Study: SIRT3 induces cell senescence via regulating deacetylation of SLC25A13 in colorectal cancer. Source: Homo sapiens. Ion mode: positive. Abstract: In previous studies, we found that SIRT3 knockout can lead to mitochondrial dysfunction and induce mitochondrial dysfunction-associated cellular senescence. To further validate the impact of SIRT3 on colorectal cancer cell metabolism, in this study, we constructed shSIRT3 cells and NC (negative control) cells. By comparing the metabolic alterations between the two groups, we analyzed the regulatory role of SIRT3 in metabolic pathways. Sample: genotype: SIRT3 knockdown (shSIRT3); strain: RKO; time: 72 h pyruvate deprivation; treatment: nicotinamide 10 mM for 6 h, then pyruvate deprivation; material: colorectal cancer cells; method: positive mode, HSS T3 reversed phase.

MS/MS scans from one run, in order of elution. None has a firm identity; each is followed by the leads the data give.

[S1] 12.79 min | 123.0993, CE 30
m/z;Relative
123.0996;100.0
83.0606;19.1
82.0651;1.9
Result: Best ion formula, uncertain: C8H12N+. The selected precursor is its M+1 isotope peak. The spectrum may be mixed.

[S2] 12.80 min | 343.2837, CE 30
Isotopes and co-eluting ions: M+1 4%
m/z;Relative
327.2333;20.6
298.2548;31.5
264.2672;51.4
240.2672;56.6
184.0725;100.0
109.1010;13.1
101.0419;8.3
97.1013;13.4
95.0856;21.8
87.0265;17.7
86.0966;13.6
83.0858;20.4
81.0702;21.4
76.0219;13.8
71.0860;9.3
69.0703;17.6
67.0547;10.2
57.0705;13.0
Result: Fragments with one fitting formula: 109.1010 C8H13+, 97.1013 C7H13+, 95.0856 C7H11+, 86.0966 C5H12N+, 83.0858 C6H11+, 81.0702 C6H9+, 71.0860 C5H11+, 69.0703 C5H9+, 67.0547 C5H7+.

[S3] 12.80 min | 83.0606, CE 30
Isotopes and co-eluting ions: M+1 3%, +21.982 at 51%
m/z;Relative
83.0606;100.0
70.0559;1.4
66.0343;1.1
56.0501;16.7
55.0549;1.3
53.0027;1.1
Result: Likely formula C4H6N2 ([M+H]+, ion C4H7N2+).
Annotated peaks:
56.0501 = C3H6N+ (loss of HCN)
66.0343 = C4H4N+ (loss of NH3)
83.0606 = C4H7N2+ precursor
Chance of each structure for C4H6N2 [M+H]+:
23% Fomepizole, Cc1cn[nH]c1
6% 4-methylimidazole, Cc1cnc[nH]1
5% 1-Methylimidazole, Cn1ccnc1
4% 2-Methylimidazole, Cc1ncc[nH]1
62% not listed

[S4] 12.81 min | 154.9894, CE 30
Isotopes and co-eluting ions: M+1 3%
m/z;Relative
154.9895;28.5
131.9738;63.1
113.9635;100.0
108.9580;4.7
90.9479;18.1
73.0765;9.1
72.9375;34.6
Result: Reads as inorganic or metal-containing ion.

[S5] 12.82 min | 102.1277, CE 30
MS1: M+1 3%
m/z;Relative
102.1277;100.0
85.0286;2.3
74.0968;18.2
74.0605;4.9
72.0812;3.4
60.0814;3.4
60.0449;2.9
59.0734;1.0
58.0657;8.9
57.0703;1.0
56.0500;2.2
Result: [M+H]+ of C6H15N, probably Triethylamine, CCN(CC)CC. Likely class: Organonitrogen compounds.
Annotated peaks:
57.0703 = C4H9+ (loss of C2H7N)
58.0657 = C3H8N+ (loss of C3H8)
60.0814 = C3H10N+ (loss of C3H6)
72.0812 = C4H10N+ (loss of C2H6)
74.0968 = C4H12N+ (loss of C2H4)
102.1277 = C6H16N+ precursor
Chance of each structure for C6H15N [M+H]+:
75% Triethylamine, CCN(CC)CC
25% not listed

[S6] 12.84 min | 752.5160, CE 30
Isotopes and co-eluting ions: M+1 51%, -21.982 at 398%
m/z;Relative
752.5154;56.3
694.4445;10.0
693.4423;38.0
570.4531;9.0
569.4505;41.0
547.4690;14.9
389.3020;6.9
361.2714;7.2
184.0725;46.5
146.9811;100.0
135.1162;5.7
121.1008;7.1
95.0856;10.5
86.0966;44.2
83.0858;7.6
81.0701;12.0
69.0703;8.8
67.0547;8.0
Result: Likely formula C40H76NO8P ([M+Na]+, ion C40H76NNaO8P+). Likely class: Glycerophospholipids.
Annotated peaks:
67.0547 = C5H7+
69.0703 = C5H9+
81.0701 = C6H9+
83.0858 = C6H11+
86.0966 = C5H12N+
95.0856 = C7H11+
121.1008 = C9H13+
135.1162 = C10H15+
146.9811 = C2H5NaO4P+
361.2714 = C21H38NaO3+
389.3020 = C23H42NaO3+
547.4690 = C33H64NaO4+
752.5154 = C40H76NNaO8P+ precursor

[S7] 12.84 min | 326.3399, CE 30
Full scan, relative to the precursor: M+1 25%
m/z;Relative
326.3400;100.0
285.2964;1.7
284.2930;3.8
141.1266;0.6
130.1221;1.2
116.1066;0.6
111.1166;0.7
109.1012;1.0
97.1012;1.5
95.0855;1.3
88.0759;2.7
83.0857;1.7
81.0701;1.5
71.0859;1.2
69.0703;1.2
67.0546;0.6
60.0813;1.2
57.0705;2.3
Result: Likely formula C21H43NO ([M+H]+, ion C21H44NO+). Likely class: Fatty Acyls.
Annotated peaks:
57.0705 = C4H9+
60.0813 = C3H10N+
67.0546 = C5H7+
69.0703 = C5H9+
71.0859 = C5H11+
81.0701 = C6H9+
83.0857 = C6H11+
88.0759 = C4H10NO+
95.0855 = C7H11+
97.1012 = C7H13+
109.1012 = C8H13+
111.1166 = C8H15+
116.1066 = C6H14NO+
130.1221 = C7H16NO+
141.1266 = C9H17O+
326.3400 = C21H44NO+ precursor
Chance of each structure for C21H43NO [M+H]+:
30% N-propyloctadecanamide, CCCCCCCCCCCCCCCCCC(=O)NCCC
70% not listed

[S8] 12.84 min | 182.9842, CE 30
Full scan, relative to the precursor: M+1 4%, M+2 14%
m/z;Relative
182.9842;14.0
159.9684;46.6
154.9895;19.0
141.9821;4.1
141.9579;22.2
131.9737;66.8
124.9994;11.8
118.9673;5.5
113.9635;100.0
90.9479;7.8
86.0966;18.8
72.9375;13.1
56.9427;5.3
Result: Reads as inorganic or metal-containing ion.

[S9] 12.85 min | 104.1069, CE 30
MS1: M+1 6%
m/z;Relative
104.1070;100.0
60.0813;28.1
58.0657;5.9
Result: [M]+ of C5H14NO; a weak lead is Choline, C[N+](C)(C)CCO or something close to it. Likely class: Organonitrogen compounds.
Annotated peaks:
58.0657 = C3H8N+ (loss of C2H6O)
60.0813 = C3H10N+ (loss of C2H4O)
104.1070 = C5H14NO+ precursor
Chance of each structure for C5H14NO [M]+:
47% Choline, C[N+](C)(C)CCO
53% not listed

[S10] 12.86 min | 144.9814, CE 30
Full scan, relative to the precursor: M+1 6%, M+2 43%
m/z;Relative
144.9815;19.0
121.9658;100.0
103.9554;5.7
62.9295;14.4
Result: Reads as inorganic or metal-containing ion.

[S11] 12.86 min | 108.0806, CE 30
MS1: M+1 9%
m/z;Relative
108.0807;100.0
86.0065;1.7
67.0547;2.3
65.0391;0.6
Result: Best ion formula, uncertain: C7H10N+.
Annotated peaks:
65.0391 = C5H5+ (loss of C2H5N)
67.0547 = C5H7+ (loss of C2H3N)
108.0807 = C7H10N+ precursor

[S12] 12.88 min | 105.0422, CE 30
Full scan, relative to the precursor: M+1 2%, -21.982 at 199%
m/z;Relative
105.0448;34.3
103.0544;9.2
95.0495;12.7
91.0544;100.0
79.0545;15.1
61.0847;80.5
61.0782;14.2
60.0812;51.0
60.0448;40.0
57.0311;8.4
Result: Best ion formula, uncertain: C4H6N2Na+. Another ion of the same compound would help confirm this.

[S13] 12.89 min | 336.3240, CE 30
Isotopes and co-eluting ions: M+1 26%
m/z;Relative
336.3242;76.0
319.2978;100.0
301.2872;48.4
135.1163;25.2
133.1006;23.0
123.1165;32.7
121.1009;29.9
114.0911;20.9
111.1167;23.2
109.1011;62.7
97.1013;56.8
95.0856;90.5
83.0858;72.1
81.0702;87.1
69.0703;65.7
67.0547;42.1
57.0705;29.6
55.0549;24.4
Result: The ion is C22H42NO+.
Annotated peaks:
55.0549 = C4H7+
57.0705 = C4H9+
67.0547 = C5H7+
69.0703 = C5H9+
81.0702 = C6H9+
83.0858 = C6H11+
95.0856 = C7H11+
97.1013 = C7H13+
109.1011 = C8H13+
111.1167 = C8H15+
114.0911 = C6H12NO+
121.1009 = C9H13+
123.1165 = C9H15+
133.1006 = C10H13+
135.1163 = C10H15+
336.3242 = C22H42NO+ precursor

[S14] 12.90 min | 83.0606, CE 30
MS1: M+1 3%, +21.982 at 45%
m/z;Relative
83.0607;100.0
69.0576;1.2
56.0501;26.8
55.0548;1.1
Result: Likely formula C4H6N2 ([M+H]+, ion C4H7N2+).
Annotated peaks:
56.0501 = C3H6N+ (loss of HCN)
83.0607 = C4H7N2+ precursor
Chance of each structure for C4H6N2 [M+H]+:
23% Fomepizole, Cc1cn[nH]c1
6% 4-methylimidazole, Cc1cnc[nH]1
5% 1-Methylimidazole, Cn1ccnc1
4% 2-Methylimidazole, Cc1ncc[nH]1
62% not listed

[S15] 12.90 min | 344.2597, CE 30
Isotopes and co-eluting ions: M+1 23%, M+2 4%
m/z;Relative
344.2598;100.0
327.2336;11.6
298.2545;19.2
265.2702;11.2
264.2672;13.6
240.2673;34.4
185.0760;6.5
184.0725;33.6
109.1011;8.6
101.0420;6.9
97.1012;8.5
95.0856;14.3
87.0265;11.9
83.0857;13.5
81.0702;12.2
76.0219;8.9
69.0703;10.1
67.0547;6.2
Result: Losses from the precursor: NH3 to 327.2336, CH2O2 to 298.2545. Fragments with one fitting formula: 109.1011 C8H13+, 97.1012 C7H13+, 95.0856 C7H11+, 83.0857 C6H11+, 81.0702 C6H9+, 69.0703 C5H9+, 67.0547 C5H7+.
